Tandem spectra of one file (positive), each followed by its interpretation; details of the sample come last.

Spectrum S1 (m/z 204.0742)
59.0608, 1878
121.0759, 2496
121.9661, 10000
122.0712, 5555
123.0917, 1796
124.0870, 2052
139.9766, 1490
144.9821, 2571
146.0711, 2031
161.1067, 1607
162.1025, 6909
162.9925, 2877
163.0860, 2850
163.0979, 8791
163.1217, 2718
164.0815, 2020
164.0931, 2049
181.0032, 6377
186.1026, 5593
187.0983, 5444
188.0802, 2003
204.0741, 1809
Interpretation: Fragments with one fitting formula: 123.0917 C7H11N2+, 121.0759 C7H9N2+, 59.0608 C2H7N2+. No confident formula. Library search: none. Retention time: 7.7 min.

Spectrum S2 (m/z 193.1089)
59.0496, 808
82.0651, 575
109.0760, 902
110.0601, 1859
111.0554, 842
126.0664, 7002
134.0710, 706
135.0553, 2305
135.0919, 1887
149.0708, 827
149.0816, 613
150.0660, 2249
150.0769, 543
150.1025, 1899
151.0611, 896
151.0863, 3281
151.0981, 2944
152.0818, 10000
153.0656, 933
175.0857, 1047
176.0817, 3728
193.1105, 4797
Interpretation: Ion formula probably C9H13N4O+. The call may need more than this one scan. Retention time: 6.4 min.
Peak assignments: m/z 193.1105 precursor; m/z 176.0817 C9H10N3O+ (loss of NH3); m/z 152.0818 C7H10N3O+ (loss of C2H3N); m/z 151.0981 C7H11N4+ (loss of C2H2O); m/z 151.0863 C8H11N2O+ (loss of CH2N2); m/z 151.0611 C6H7N4O+ (loss of C3H6); m/z 150.1025 C8H12N3+ (loss of HNCO); m/z 150.0660 C7H8N3O+ (loss of C2H5N); m/z 149.0816 C7H9N4+ (loss of C2H4O); m/z 149.0708 C8H9N2O+ (loss of CH4N2); m/z 135.0919 C8H11N2+ (loss of CH2N2O); m/z 135.0553 C7H7N2O+ (loss of C2H6N2); m/z 134.0710 C7H8N3+ (loss of C2H5NO); m/z 126.0664 C5H8N3O+ (loss of C4H5N); m/z 111.0554 C5H7N2O+ (loss of C4H6N2); m/z 110.0601 C6H8NO+ (loss of C3H5N3); m/z 109.0760 C6H9N2+ (loss of C3H4N2O); m/z 82.0651 C5H8N+ (loss of C4H5N3O); m/z 59.0496 C3H7O+ (loss of C6H6N4)

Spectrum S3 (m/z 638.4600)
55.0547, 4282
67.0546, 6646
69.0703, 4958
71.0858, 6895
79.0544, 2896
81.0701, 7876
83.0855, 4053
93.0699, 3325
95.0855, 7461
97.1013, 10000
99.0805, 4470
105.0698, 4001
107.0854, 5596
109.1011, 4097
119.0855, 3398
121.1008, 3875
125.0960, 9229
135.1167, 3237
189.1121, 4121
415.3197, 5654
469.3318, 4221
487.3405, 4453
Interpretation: Fragments with one fitting formula: 135.1167 C10H15+, 119.0855 C9H11+, 109.1011 C8H13+, 107.0854 C8H11+, 105.0698 C8H9+, 97.1013 C7H13+, 95.0855 C7H11+, 93.0699 C7H9+, 83.0855 C6H11+, 81.0701 C6H9+, 79.0544 C6H7+, 71.0858 C5H11+, 69.0703 C5H9+, 67.0546 C5H7+, 55.0547 C4H7+. No confident formula. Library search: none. Retention time: 5.6 min.

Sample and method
Species: Mus musculus
Mass spectrometer: Q Exactive
Preparation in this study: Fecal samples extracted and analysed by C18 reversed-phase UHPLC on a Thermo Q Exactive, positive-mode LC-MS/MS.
Sample: material: feces; time: before sleep disruption; treatment: sleep disruption; latitude and longitude as deposited: 42.06 N, 87.67 W; medium: regular chow diet; method: C18 RP UHPLC, Q Exactive, positive mode; strain: C57BL/6N
Project: ONR MouseStudy
